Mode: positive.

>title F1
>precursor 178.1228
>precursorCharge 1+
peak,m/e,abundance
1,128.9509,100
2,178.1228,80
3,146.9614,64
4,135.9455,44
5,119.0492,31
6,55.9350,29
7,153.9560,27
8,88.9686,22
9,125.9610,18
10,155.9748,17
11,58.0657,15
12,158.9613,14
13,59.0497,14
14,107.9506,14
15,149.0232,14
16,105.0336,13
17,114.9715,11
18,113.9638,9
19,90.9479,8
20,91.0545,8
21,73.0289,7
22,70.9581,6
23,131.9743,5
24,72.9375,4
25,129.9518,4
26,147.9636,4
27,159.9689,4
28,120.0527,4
The ion is C11H16NO+. Some main peaks are unassigned, so the spectrum may be mixed. It comes off at 5 s.

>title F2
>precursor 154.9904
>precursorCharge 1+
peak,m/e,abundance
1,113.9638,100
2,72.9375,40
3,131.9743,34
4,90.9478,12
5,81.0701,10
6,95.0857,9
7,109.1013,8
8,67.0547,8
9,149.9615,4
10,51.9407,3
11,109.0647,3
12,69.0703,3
Likely inorganic or metal-containing ion. Estimated probability 0.80. It comes off at 7 s.

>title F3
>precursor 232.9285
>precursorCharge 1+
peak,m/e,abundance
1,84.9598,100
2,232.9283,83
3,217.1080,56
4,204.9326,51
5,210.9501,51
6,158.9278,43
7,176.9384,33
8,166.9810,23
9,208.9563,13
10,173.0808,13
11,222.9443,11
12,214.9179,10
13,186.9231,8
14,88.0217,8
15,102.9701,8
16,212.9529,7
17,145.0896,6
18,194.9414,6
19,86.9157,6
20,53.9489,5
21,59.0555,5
Likely inorganic or metal-containing ion. Estimated probability 0.80. It comes off at 7 s.

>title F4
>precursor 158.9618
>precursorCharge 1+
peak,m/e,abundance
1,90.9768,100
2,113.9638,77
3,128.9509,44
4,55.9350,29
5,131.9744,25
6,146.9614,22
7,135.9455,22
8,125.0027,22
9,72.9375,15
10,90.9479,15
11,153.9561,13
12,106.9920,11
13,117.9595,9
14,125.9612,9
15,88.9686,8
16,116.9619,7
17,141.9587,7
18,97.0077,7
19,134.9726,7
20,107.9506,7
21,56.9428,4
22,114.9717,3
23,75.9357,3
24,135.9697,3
Likely inorganic or metal-containing ion. Estimated probability 0.80. It comes off at 15 s.

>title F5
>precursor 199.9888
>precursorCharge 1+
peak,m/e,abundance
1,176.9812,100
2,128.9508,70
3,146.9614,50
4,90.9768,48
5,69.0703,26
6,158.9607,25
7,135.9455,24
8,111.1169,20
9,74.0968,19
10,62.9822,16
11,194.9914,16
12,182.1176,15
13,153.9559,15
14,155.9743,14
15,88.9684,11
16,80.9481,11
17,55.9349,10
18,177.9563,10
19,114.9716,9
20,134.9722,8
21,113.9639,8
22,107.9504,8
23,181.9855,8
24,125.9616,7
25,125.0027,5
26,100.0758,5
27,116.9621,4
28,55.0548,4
Likely inorganic or metal-containing ion. Estimated probability 0.80. It comes off at 15 s.

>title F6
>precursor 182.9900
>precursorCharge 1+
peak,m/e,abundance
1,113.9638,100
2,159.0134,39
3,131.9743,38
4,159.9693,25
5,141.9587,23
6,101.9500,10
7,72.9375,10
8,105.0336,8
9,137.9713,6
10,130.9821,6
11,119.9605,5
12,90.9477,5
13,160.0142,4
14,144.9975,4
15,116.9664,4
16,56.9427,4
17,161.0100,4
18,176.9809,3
Likely inorganic or metal-containing ion. Estimated probability 0.80. It comes off at 18 s.

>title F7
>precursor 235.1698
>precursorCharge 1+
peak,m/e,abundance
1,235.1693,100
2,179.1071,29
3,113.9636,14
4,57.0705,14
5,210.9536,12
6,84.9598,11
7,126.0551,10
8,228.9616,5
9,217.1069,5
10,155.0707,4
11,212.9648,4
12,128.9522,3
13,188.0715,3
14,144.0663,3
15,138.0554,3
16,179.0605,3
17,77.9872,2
Ion C15H23O2+, likely [M+H]+ of C15H22O2; structure open. It comes off at 20 s.

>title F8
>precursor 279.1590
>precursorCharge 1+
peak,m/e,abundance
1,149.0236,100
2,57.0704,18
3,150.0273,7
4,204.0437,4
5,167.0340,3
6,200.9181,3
Ion C16H23O4+, likely [M+H]+ of C16H22O4; structure open. Likely class: Benzene and substituted derivatives. Estimated probability 1.00. It comes off at 21 s.
Structure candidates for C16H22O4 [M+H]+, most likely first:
- Dibutyl phthalate, CCCCOC(=O)c1ccccc1C(=O)OCCCC: 30%
- Diisobutyl phthalate, CC(C)COC(=O)c1ccccc1C(=O)OCC(C)C: 6%
- not listed: 64%
Assigned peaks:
- m/z 57.0704 C4H9+
- m/z 149.0236 C8H5O3+ loss of C8H18O

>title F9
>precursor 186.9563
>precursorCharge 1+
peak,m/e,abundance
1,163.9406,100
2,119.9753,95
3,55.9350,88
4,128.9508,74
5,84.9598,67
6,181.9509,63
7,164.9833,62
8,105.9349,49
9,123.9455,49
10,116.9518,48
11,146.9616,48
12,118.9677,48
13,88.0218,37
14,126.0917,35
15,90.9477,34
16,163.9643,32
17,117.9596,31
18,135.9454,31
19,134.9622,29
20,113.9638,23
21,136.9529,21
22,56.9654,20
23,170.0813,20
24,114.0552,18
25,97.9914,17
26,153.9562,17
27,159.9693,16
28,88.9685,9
Likely inorganic or metal-containing ion. Estimated probability 0.80. It comes off at 24 s.

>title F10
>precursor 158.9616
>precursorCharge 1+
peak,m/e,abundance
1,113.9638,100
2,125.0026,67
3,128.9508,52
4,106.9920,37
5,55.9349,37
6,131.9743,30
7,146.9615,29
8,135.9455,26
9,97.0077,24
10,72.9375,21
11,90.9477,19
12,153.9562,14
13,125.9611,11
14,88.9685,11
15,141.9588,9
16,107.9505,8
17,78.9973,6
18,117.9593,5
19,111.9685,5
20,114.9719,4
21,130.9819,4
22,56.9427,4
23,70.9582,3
Likely inorganic or metal-containing ion. Estimated probability 0.80. It comes off at 25 s.

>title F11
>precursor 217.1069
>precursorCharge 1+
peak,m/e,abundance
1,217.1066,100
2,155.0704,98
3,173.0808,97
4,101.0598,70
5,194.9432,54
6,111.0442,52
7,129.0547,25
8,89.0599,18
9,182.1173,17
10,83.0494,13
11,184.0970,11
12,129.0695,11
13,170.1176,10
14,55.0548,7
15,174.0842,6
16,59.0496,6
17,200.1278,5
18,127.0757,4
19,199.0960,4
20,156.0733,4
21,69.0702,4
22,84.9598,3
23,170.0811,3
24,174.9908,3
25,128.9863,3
[M+H]+ of C10H16O5; a weak lead is Lactone G (AA-DEG), O=C1CCCCC(=O)OCCOCCO1 or something close to it. Estimated probability 0.60. It comes off at 25 s.
Structure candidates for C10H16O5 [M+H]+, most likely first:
- Lactone G (AA-DEG), O=C1CCCCC(=O)OCCOCCO1: 30%
- not listed: 70%
Assigned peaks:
- m/z 55.0548 C4H7+ loss of C6H10O5
- m/z 59.0496 C3H7O+ loss of C7H10O4
- m/z 83.0494 C5H7O+ loss of C5H10O4
- m/z 89.0599 C4H9O2+ loss of C6H8O3
- m/z 101.0598 C5H9O2+ loss of C5H8O3
- m/z 111.0442 C6H7O2+ loss of C4H10O3
- m/z 127.0757 C7H11O2+ loss of C3H6O3
- m/z 129.0547 C6H9O3+ loss of C4H8O2
- m/z 155.0704 C8H11O3+ loss of C2H6O2
- m/z 173.0808 C8H13O4+ loss of C2H4O
- m/z 199.0960 C10H15O4+ loss of H2O
- m/z 217.1066 C10H17O5+ precursor

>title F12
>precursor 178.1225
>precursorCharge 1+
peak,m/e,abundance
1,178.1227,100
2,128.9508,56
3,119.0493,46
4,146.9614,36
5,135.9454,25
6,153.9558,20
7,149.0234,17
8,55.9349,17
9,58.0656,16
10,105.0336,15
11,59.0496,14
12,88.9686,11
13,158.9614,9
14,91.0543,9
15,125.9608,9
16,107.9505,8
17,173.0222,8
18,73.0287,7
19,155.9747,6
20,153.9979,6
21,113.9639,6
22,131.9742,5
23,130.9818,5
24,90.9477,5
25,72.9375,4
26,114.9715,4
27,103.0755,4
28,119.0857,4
The ion is C11H16NO+. It comes off at 26 s.

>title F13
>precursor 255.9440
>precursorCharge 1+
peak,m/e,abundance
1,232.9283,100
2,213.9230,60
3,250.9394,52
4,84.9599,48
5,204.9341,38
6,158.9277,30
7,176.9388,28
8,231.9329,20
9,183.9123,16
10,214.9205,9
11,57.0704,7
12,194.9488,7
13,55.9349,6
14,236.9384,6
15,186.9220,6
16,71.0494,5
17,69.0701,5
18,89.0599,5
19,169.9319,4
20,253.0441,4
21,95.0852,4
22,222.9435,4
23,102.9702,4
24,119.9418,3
Likely inorganic or metal-containing ion. Estimated probability 0.80. It comes off at 28 s.

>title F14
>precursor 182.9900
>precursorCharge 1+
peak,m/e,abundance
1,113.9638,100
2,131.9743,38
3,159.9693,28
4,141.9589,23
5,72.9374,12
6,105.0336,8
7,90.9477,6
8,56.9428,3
Likely inorganic or metal-containing ion. Estimated probability 0.80. It comes off at 28 s.

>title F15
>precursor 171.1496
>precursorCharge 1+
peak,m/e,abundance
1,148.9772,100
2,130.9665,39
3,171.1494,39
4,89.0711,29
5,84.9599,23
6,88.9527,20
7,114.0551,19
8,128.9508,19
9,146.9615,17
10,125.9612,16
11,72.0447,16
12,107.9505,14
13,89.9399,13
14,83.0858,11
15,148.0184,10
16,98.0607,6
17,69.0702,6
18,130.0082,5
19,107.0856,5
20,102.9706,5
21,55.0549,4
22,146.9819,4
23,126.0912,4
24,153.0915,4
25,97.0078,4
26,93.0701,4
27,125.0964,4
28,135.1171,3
Best ion formula, uncertain: C9H19N2O+. Some main peaks are unassigned, so the spectrum may be mixed. It comes off at 29 s.

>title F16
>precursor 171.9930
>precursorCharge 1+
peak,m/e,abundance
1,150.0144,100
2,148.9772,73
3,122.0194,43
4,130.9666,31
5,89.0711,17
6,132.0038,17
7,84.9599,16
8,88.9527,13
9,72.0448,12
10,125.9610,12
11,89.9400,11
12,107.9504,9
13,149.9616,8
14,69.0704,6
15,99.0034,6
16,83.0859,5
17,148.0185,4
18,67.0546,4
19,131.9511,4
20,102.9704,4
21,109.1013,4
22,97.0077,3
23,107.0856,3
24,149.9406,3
Likely inorganic or metal-containing ion. A better scan would help confirm this. Estimated probability 0.78. It comes off at 30 s.

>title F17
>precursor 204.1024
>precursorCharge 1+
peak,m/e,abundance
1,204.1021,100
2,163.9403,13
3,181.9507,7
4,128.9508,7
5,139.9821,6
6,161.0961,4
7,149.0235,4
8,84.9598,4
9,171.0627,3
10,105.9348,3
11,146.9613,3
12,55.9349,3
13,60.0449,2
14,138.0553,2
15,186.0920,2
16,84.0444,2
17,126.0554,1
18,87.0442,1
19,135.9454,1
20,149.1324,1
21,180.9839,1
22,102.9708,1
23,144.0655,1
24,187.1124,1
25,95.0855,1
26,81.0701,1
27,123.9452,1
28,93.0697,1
Likely inorganic or metal-containing ion. A better scan would help confirm this. Estimated probability 0.75. It comes off at 31 s.

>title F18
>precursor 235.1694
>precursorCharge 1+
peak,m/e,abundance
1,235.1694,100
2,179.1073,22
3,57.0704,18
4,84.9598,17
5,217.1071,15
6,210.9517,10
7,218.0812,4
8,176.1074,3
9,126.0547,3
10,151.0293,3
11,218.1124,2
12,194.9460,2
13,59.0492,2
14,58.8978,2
Tentatively 3,5-Ditert-butyl-4-hydroxybenzaldehyde, CC(C)(C)c1cc(C=O)cc(C(C)(C)C)c1O (C15H22O2, [M+H]+). It comes off at 33 s.

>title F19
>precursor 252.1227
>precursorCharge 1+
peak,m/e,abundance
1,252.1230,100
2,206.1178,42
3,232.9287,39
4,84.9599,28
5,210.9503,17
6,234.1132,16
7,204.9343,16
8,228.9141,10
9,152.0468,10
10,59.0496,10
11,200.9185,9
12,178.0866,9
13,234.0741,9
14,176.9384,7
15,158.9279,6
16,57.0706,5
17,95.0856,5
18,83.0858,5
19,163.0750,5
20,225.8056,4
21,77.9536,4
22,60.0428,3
Ion C13H18NO4+, likely [M+H]+ of C13H17NO4; structure open. It comes off at 34 s.

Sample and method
Instrument: Q Exactive
Run type: standard
Material: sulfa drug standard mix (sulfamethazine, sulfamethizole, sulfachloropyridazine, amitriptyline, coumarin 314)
Project: ONR RatStudy
Tags: Sleep Deprivation
Repository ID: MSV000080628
